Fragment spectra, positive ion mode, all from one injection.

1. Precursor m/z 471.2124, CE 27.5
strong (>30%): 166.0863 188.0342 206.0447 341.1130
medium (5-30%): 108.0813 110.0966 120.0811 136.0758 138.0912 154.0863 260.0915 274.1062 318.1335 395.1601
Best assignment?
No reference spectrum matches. Tentative formulas, best first: C25H31N2O7+ (score 0.62, explains 84%). Top candidate: [M+H]+ of C25H30N2O7. Under C25H31N2O7+: fragments: 395.1601 C22H23N2O5+, 341.1130 C18H17N2O5+, 318.1335 C17H20NO5+, 260.0915 C14H14NO4+, 206.0447 C10H8NO4+, 188.0342 C10H6NO3+, 166.0863 C9H12NO2+, 154.0863 C8H12NO2+, 138.0912 C8H12NO+, 136.0758 C8H10NO+, 120.0811 C8H10N+, 110.0966 C7H12N+, 108.0813 C7H10N+.

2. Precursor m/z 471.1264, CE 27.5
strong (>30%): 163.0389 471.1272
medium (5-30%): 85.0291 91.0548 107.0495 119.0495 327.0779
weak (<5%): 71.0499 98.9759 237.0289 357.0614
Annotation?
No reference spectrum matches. No confident formula. By mass alone: 107.0495 C7H7O+, 91.0548 C7H7+.

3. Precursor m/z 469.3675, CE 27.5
strong (>30%): 55.0551 [C4H7+] 57.0707 [C4H9+] 69.0706 [C5H9+] 71.0863 [C5H11+] 81.0705 [C6H9+] 83.0860 [C6H11+] 95.0861 [C7H11+] 117.0700 [C9H9+] 145.0645 [C10H9O+] 157.0647 [C11H9O+] 171.0806 [C12H11O+] 173.0597 [C11H9O2+] 187.0754 [C12H11O2+] 451.3565
Best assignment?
Likely formula C31H48O3 ([M+H]+, ion C31H49O3+).
Ranked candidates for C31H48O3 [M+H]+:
  3-hydroxy-2-methyl-3-phytyl-2,3-dihydro-1,4-naphthoquinone, CC(=CCC1(O)C(=O)c2ccccc2C(=O)C1C)CCCC(C)CCCC(C)CCCC(C)C (0.06)
  2-Hydroxy-vitamin K, CC(=CCC1C(=O)c2ccccc2C(=O)C1(C)O)CCCC(C)CCCC(C)CCCC(C)C (0.05)
  none of these (0.89)

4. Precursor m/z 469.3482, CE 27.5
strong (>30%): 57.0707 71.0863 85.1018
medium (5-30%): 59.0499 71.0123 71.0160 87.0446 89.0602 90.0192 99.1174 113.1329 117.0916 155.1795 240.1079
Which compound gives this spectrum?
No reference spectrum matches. No confident formula. By mass alone: 155.1795 C11H23+, 117.0916 C6H13O2+, 113.1329 C8H17+, 99.1174 C7H15+, 89.0602 C4H9O2+, 87.0446 C4H7O2+, 85.1018 C6H13+.

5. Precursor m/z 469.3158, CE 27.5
strong (>30%): 67.0550 [C5H7+] 81.0705 [C6H9+] 91.0547 [C7H7+] 93.0703 [C7H9+] 95.0860 [C7H11+] 105.0702 [C8H9+] 107.0858 [C8H11+] 109.1014 [C8H13+] 289.2523 [C20H33O+]
medium (5-30%): 55.0550 [C4H7+] 69.0706 [C5H9+] 81.0341 [C5H5O+] 121.1013 [C9H13+] 149.0233 [C8H5O3+]
Which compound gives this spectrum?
Likely formula C26H44O7 ([M+H]+, ion C26H45O7+).

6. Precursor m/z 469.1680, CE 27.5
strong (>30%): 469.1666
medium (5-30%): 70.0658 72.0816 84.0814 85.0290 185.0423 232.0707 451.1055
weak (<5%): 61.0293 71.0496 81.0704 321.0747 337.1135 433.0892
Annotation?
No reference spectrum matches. No confident formula. By mass alone: 85.0290 C4H5O2+, 81.0704 C6H9+, 71.0496 C4H7O+.

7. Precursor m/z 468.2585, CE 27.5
strong (>30%): 81.0705 [C6H9+] 415.2106 433.2223 [C24H33O7+ (loss of H2O + NH3)] 468.2595 [precursor]
medium (5-30%): 67.0550 [C5H7+] 69.0707 [C5H9+] 79.0549 [C6H7+] 82.0657 [C5H8N+] 91.0547 [C7H7+] 93.0703 [C7H9+] 96.0813 [C6H10N+] 105.0703 [C8H9+] 119.0859 [C9H11+] 397.2008 [C24H29O5+ (loss of H9NO3)]
Best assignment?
Tentative composition C24H38NO8+.

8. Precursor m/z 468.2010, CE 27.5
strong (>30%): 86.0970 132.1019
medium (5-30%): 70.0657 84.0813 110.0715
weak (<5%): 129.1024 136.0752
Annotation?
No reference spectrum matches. No confident formula. By mass alone: 132.1019 C6H14NO2+, 110.0715 C5H8N3+, 86.0970 C5H12N+, 84.0813 C5H10N+, 70.0657 C4H8N+.

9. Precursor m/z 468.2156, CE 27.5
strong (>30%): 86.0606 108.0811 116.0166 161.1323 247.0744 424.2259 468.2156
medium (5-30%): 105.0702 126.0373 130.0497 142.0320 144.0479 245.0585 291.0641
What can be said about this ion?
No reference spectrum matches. No confident formula. Precursor loses CO2 to 424.2259. By mass alone: 161.1323 C12H17+, 130.0497 C5H8NO3+, 108.0811 C7H10N+, 105.0702 C8H9+, 86.0606 C4H8NO+.

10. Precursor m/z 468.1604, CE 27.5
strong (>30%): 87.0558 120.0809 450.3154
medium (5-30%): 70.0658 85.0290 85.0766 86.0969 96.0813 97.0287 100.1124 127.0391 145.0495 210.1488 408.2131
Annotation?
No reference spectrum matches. No confident formula. By mass alone: 145.0495 C6H9O4+, 127.0391 C6H7O3+, 120.0809 C8H10N+, 100.1124 C6H14N+, 97.0287 C5H5O2+, 96.0813 C6H10N+, 87.0558 C3H7N2O+, 86.0969 C5H12N+, 85.0766 C4H9N2+, 85.0290 C4H5O2+.

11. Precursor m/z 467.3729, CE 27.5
strong (>30%): 57.0707 [C4H9+] 67.0550 [C5H7+] 109.1014 [C8H13+] 173.1172 [C9H17O3+] 467.3730 [precursor]
medium (5-30%): 55.0551 [C4H7+] 69.0707 [C5H9+] 71.0862 [C5H11+] 81.0706 [C6H9+] 83.0861 [C6H11+] 85.1017 [C6H13+] 91.0550 [C7H7+] 95.0860 [C7H11+] 239.2371 [C16H31O+]
What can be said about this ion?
Tentative composition C28H51O5+.

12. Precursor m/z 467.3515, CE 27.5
strong (>30%): 67.0550 [C5H7+] 95.0860 [C7H11+] 107.0858 [C8H11+] 109.1013 [C8H13+] 119.0856 [C9H11+] 121.1014 [C9H13+] 147.1163 [C11H15+] 311.2365
medium (5-30%): 93.0703 [C7H9+] 105.0701 [C8H9+] 133.1012 [C10H13+] 145.1007 [C11H13+] 151.0753 [C9H11O2+] 203.1796 [C15H23+]
What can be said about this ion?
Composition C31H47O3+; not identified further.

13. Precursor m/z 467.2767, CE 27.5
strong (>30%): 57.0708 [C4H9+] 98.9846 [H4O4P+] 155.0102 [C3H8O5P+] 313.2736 [C19H37O3+]
medium (5-30%): 57.0344 [C3H5O+] 67.0551 [C5H7+] 69.0704 [C5H9+] 71.0862 [C5H11+] 81.0705 [C6H9+] 83.0860 [C6H11+] 85.1018 [C6H13+] 95.0860 [C7H11+] 109.1014 [C8H13+] 449.2664 [C22H42O7P+ (loss of H2O)]
What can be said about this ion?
Tentative composition C22H44O8P+. Class: Glycerophospholipids.

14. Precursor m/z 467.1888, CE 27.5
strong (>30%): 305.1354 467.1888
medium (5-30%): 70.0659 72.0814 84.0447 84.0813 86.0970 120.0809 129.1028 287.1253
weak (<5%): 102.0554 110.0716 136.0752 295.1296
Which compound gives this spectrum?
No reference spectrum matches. No confident formula. Precursor loses C6H12O6 to 287.1253. By mass alone: 129.1028 C6H13N2O+, 120.0809 C8H10N+, 110.0716 C5H8N3+, 102.0554 C4H8NO2+, 86.0970 C5H12N+, 84.0813 C5H10N+, 84.0447 C4H6NO+, 72.0814 C4H10N+.

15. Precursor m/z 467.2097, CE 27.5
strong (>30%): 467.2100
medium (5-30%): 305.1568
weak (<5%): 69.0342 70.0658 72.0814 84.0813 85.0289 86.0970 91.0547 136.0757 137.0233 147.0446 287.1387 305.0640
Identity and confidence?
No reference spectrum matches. No confident formula. Precursor loses C6H10O5 to 305.1568. By mass alone: 137.0233 C7H5O3+, 136.0757 C8H10NO+, 86.0970 C5H12N+, 85.0289 C4H5O2+, 84.0813 C5H10N+.

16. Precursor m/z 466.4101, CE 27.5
strong (>30%): 57.0707 [C4H9+] 59.0499 [C3H7O+] 71.0863 [C5H11+] 85.1017 [C6H13+]
medium (5-30%): 67.0548 [C5H7+] 99.1173 [C7H15+] 103.0760 [C5H11O2+] 113.1332 [C8H17+] 117.0913 [C6H13O2+] 155.1786 213.2213 [C14H29O+] 271.2637
weak (<5%): 147.9107 449.3823
What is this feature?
[M+NH4]+ of C25H52O6; a weak lead is CCCCCCCCCCCCOCC(C)OCC(C)OCC(C)OCCOCCO or something close to it.
Ranked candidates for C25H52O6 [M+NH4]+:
  CCCCCCCCCCCCOCC(C)OCC(C)OCC(C)OCCOCCO (0.64)
  CCCCCCCCCCOC(C)COC(C)COC(C)COC(C)COC(C)CO (0.03)
  none of these (0.33)

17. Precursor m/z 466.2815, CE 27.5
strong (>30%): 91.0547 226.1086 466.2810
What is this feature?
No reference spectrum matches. No confident formula. By mass alone: 91.0547 C7H7+.

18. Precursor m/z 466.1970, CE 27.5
strong (>30%): 466.1969 [precursor]
medium (5-30%): 163.0864 [C9H11N2O+] 225.1023 [C14H13N2O+] 239.1177 [C15H15N2O+] 285.1231 [C16H17N2O3+] 297.1228 304.1168 319.1300 [C16H19N2O5+] 332.1389 391.1520 406.1757
weak (<5%): 189.1017 [C11H13N2O+] 343.1281 389.1488
Identity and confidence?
Likely formula C25H27N3O6 ([M+H]+, ion C25H28N3O6+). Class: Tetrapyrroles and derivatives.
Ranked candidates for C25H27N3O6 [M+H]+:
  Uroerythrin, C=CC1=C(C)C(=O)N=C1C=c1[nH]c(=Cc2[nH]c(O)c(C)c2CCC(=O)O)c(CCC(=O)O)c1C (0.19)
  C=CC1=C(C)C(=O)NC1=Cc1[nH]c(C=C2NC(=O)C(C)=C2CCC(=O)O)c(CCC(=O)O)c1C (0.15)
  C=CC1=C(C)C(=Cc2[nH]c(C=C3NC(=O)C(C)=C3CCC(=O)O)c(CCC(=O)O)c2C)NC1=O (0.08)
  C=CC1=C(C)C(C=c2[nH]c(=Cc3[nH]c(O)c(C)c3CCC(=O)O)c(CCC(=O)O)c2C)=NC1=O (0.04)
  none of these (0.54)

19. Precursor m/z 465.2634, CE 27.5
strong (>30%): 105.0339 [C7H5O+] 179.0337 [C9H7O4+] 197.0443 [C9H9O5+] 257.0807 [C15H13O4+]
medium (5-30%): 57.0707 [C4H9+] 69.0707 [C5H9+] 71.0863 [C5H11+] 89.0602 123.1170 [C9H15+] 133.0857 165.0548 [C9H9O3+] 325.1436 [C20H21O4+] 379.1893 391.1910 [C25H27O4+ (loss of C4H10O)]
Annotation?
Likely formula C29H36O5 ([M+H]+, ion C29H37O5+).

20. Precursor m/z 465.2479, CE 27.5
strong (>30%): 79.0549 [C6H7+] 81.0705 [C6H9+] 91.0547 [C7H7+] 105.0703 [C8H9+] 355.1897 387.2161
medium (5-30%): 55.0550 [C4H7+] 67.0550 [C5H7+] 93.0703 [C7H9+] 95.0861 [C7H11+] 117.0702 [C9H9+] 119.0855 [C9H11+] 203.0703 [C12H11O3+] 415.2102
Which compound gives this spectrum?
Composition C25H37O8+; not identified further.

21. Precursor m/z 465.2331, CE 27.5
strong (>30%): 81.0705 [C6H9+] 147.1167 [C11H15+] 267.1591 [C15H23O4+] 285.1695 [C15H25O5+]
medium (5-30%): 67.0549 [C5H7+] 79.0547 [C6H7+] 91.0547 [C7H7+] 95.0859 [C7H11+] 105.0703 [C8H9+] 107.0857 [C8H11+] 119.0857 [C9H11+] 121.1014 [C9H13+] 123.1169 [C9H15+] 165.1274 [C11H17O+]
Identity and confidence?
Likely formula C21H36O11 ([M+H]+, ion C21H37O11+).

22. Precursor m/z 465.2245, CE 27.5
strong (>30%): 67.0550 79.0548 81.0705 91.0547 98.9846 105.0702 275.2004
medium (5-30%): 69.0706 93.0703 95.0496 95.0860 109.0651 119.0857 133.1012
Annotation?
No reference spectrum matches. No confident formula. By mass alone: 133.1012 C10H13+, 119.0857 C9H11+, 109.0651 C7H9O+, 105.0702 C8H9+, 95.0860 C7H11+, 95.0496 C6H7O+, 93.0703 C7H9+, 91.0547 C7H7+, 81.0705 C6H9+, 79.0548 C6H7+.

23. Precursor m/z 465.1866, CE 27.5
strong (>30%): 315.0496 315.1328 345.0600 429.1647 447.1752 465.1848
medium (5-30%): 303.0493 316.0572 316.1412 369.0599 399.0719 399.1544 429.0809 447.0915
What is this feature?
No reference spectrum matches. No confident formula.

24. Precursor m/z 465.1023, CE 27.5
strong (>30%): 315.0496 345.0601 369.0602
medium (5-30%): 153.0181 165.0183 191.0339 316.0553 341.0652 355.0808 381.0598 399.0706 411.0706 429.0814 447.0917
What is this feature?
Composition C21H21O12+; not identified further.

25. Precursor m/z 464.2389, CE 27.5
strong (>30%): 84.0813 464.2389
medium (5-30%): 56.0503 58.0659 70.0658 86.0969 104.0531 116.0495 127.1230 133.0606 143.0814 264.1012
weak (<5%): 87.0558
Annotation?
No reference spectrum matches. Tentative formulas, best first: C23H34N3O7+ (score 0.58, explains 59%). Top candidate: [M+H]+ of C23H33N3O7. Under C23H34N3O7+: fragment formulas: 143.0814 C6H11N2O2+, 133.0606 C4H9N2O3+, 127.1230 C7H15N2+, 116.0495 C8H6N+, 87.0558 C3H7N2O+, 86.0969 C5H12N+, 84.0813 C5H10N+, 70.0658 C4H8N+, 58.0659 C3H8N+, 56.0503 C3H6N+.

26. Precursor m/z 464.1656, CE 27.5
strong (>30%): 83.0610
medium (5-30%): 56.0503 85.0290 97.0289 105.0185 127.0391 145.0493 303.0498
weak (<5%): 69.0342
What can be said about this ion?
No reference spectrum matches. Tentative formulas, best first: C21H26N3O9+ (score 0.43, explains 76%). By mass alone: 127.0391 C6H7O3+, 105.0185 C3H5O4+, 97.0289 C5H5O2+, 85.0290 C4H5O2+, 83.0610 C4H7N2+.

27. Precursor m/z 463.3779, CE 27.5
strong (>30%): 165.0911 [C10H13O2+]
medium (5-30%): 109.1017 [C8H13+] 137.0966 [C9H13O+] 166.0940 427.3530 445.3633
weak (<5%): 81.0704 [C6H9+] 164.0831
Identity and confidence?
Likely formula C29H50O4 ([M+H]+, ion C29H51O4+).
Ranked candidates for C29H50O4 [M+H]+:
  Cc1c(C)c2c(c(C)c1O)CCC(C)(CCCC(C)CCCC(C)(O)CCCC(C)(C)O)O2 (0.48)
  Cc1c(C)c2c(c(C)c1O)CCC(C)(CCCC(C)CC(O)CC(C)CCCC(C)(C)O)O2 (0.04)
  none of these (0.48)

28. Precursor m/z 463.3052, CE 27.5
strong (>30%): 69.0706 [C5H9+] 287.1639 [C18H23O3+] 359.2212
medium (5-30%): 67.0549 [C5H7+] 81.0705 [C6H9+] 89.0602 91.0547 [C7H7+] 93.0704 [C7H9+] 105.0703 [C8H9+] 165.0546 [C9H9O3+] 179.0700 [C10H11O3+] 237.1120 [C13H17O4+] 251.1277 [C14H19O4+] 445.2947 [C27H41O5+ (loss of H2O)]
Which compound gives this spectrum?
Likely formula C27H42O6 ([M+H]+, ion C27H43O6+).

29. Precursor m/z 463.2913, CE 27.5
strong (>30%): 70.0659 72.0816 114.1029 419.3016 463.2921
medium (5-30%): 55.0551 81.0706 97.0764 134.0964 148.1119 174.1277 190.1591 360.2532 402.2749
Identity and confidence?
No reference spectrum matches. No confident formula. Precursor loses CO2 to 419.3016. By mass alone: 174.1277 C12H16N+, 134.0964 C9H12N+, 114.1029 C5H12N3+, 97.0764 C5H9N2+.

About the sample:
Organism listed for the study: Passiflora edulis
Mass spectrometer: Q Exactive
Project: Reference metabolome of Passiflora edulis, several tissues, redundant spectra removed
